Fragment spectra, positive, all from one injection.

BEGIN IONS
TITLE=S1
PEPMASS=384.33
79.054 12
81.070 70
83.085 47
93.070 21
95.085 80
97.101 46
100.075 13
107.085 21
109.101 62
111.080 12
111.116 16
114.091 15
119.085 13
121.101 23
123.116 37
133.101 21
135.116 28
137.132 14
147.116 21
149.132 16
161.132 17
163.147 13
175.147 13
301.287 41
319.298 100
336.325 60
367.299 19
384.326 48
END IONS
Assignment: Low-mass fragments fit 163.147 C12H19+, 161.132 C12H17+, 149.132 C11H17+, 147.116 C11H15+, 137.132 C10H17+, 135.116 C10H15+, 133.101 C10H13+, 123.116 C9H15+, 121.101 C9H13+, 119.085 C9H11+, 114.091 C6H12NO+, 111.116 C8H15+, 111.080 C7H11O+, 109.101 C8H13+, 107.085 C8H11+, 100.075 C5H10NO+, 97.101 C7H13+, 95.085 C7H11+, 93.070 C7H9+, 83.085 C6H11+, 81.070 C6H9+, 79.054 C6H7+. No confident formula. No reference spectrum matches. Retention 11.2 min.

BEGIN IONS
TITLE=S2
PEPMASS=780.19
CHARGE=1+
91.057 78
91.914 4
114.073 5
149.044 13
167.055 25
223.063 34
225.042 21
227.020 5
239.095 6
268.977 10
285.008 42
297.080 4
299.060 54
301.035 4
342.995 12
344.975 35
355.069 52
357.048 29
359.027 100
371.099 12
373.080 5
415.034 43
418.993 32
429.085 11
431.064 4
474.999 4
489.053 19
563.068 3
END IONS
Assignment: Likely siloxane background ion. Retention 11.3 min.

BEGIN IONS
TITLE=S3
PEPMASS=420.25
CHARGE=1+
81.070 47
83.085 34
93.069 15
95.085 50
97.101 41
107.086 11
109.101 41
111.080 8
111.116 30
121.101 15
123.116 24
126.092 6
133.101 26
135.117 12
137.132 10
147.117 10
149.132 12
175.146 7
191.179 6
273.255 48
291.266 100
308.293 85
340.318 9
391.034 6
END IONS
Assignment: Low-mass fragments fit 149.132 C11H17+, 147.117 C11H15+, 137.132 C10H17+, 135.117 C10H15+, 133.101 C10H13+, 123.116 C9H15+, 121.101 C9H13+, 111.116 C8H15+, 111.080 C7H11O+, 109.101 C8H13+, 107.086 C8H11+, 97.101 C7H13+, 95.085 C7H11+, 93.069 C7H9+, 83.085 C6H11+, 81.070 C6H9+. No confident formula. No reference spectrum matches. Retention 11.4 min.

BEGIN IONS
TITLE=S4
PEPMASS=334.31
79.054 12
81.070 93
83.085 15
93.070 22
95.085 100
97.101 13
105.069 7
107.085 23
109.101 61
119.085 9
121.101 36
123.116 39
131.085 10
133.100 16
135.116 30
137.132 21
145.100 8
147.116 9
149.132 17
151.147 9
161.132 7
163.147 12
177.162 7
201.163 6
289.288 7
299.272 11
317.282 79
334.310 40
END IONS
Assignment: Low-mass fragments fit 163.147 C12H19+, 161.132 C12H17+, 151.147 C11H19+, 149.132 C11H17+, 147.116 C11H15+, 137.132 C10H17+, 135.116 C10H15+, 133.100 C10H13+, 131.085 C10H11+, 123.116 C9H15+, 121.101 C9H13+, 119.085 C9H11+, 109.101 C8H13+, 107.085 C8H11+, 105.069 C8H9+, 97.101 C7H13+, 95.085 C7H11+, 93.070 C7H9+, 83.085 C6H11+, 81.070 C6H9+, 79.054 C6H7+. No confident formula. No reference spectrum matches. Retention 11.4 min.

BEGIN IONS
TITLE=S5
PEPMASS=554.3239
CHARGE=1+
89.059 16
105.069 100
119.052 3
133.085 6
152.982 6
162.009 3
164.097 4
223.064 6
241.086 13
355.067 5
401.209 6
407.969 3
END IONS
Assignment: Low-mass fragments fit 105.069 C8H9+, 89.059 C4H9O2+. No confident formula. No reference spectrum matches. Retention 11.4 min.

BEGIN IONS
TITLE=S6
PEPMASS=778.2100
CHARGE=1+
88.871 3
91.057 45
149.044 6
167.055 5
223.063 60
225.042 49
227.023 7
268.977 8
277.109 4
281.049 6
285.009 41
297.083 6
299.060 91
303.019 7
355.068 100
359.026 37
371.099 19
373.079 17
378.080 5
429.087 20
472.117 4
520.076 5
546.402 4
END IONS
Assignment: Likely siloxane background ion. Retention 11.6 min.

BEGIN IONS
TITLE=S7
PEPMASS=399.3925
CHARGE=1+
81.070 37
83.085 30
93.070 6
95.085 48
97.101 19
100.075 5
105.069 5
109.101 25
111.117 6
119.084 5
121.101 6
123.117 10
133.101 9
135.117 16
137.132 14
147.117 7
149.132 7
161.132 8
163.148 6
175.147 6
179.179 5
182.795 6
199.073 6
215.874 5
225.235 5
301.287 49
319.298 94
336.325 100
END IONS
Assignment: Low-mass fragments fit 161.132 C12H17+, 149.132 C11H17+, 147.117 C11H15+, 137.132 C10H17+, 135.117 C10H15+, 133.101 C10H13+, 123.117 C9H15+, 121.101 C9H13+, 119.084 C9H11+, 111.117 C8H15+, 109.101 C8H13+, 100.075 C5H10NO+, 97.101 C7H13+, 95.085 C7H11+, 93.070 C7H9+, 83.085 C6H11+, 81.070 C6H9+. No confident formula. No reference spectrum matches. Retention 11.8 min.

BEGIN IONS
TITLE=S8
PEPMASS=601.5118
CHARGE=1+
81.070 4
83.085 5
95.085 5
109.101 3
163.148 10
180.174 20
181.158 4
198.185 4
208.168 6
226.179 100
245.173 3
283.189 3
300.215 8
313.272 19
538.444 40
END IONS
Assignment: Low-mass fragments fit 163.148 C12H19+, 95.085 C7H11+. No confident formula. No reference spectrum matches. Retention 11.9 min.

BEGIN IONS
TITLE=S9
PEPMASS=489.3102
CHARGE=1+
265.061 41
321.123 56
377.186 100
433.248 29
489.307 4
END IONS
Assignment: No confident formula. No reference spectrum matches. Retention 11.9 min.

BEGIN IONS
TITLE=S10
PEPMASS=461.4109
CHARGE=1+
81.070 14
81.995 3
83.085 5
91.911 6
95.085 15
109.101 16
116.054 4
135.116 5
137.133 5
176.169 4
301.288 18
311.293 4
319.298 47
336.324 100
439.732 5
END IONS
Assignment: Low-mass fragments fit 135.116 C10H15+, 109.101 C8H13+, 95.085 C7H11+, 81.070 C6H9+. No confident formula. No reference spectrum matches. Retention 11.9 min.

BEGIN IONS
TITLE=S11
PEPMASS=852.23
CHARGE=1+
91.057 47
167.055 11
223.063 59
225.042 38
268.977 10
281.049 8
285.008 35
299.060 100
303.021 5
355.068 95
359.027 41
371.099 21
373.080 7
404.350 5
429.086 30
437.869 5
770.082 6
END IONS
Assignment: Likely siloxane background ion. Retention 12.0 min.

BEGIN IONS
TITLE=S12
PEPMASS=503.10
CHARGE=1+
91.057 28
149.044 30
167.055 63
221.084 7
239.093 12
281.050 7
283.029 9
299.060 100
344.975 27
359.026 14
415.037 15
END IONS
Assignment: Likely siloxane background ion. Retention 12.0 min.

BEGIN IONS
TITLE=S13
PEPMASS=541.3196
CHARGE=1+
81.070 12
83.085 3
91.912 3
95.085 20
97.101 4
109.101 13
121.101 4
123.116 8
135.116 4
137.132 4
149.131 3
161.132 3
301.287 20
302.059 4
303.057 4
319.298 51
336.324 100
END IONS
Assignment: Low-mass fragments fit 123.116 C9H15+, 109.101 C8H13+, 95.085 C7H11+, 81.070 C6H9+. No confident formula. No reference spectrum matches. Retention 12.1 min.

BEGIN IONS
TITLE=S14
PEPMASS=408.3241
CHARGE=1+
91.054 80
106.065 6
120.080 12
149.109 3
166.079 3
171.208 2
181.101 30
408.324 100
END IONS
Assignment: Low-mass fragments fit 120.080 C8H10N+, 106.065 C7H8N+, 91.054 C7H7+. No confident formula. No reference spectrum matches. Retention 12.1 min.

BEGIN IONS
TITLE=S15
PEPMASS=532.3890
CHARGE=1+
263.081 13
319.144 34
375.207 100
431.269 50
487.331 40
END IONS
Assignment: No confident formula. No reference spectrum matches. Retention 12.1 min.

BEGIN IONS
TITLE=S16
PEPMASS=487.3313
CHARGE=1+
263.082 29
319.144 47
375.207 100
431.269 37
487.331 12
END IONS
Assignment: No confident formula. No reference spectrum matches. Retention 12.1 min.

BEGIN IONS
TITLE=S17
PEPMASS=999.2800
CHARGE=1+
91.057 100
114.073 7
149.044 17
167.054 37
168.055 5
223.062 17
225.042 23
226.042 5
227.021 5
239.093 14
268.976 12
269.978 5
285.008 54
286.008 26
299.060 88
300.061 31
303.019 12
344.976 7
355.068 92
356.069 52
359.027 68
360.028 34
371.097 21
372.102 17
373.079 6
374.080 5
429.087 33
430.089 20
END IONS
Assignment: Likely siloxane background ion. Retention 12.2 min.

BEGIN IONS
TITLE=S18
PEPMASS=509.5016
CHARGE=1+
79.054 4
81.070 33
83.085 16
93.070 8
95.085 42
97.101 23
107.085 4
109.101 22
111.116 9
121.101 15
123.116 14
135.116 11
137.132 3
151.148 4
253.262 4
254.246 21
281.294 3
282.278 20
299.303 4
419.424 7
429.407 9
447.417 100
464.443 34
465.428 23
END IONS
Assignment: Low-mass fragments fit 135.116 C10H15+, 123.116 C9H15+, 121.101 C9H13+, 111.116 C8H15+, 109.101 C8H13+, 97.101 C7H13+, 95.085 C7H11+, 93.070 C7H9+, 83.085 C6H11+, 81.070 C6H9+. No confident formula. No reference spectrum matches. Retention 12.2 min.

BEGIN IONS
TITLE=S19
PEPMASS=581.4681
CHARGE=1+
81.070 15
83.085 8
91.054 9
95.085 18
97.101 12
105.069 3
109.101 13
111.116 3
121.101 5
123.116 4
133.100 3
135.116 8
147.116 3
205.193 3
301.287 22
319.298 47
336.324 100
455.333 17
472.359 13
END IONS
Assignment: Low-mass fragments fit 135.116 C10H15+, 109.101 C8H13+, 97.101 C7H13+, 95.085 C7H11+, 91.054 C7H7+, 83.085 C6H11+, 81.070 C6H9+. No confident formula. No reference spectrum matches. Retention 12.3 min.

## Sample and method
Source given for the study: environmental samples
Instrument: Q Exactive
Run details: extract: solid phase extraction (PPL), methanol; setting: Amazon rain-forest soil; method: C18 reverse phase, positive mode, Q Exactive; material: soil dissolved organic matter
Title: Soil DOM
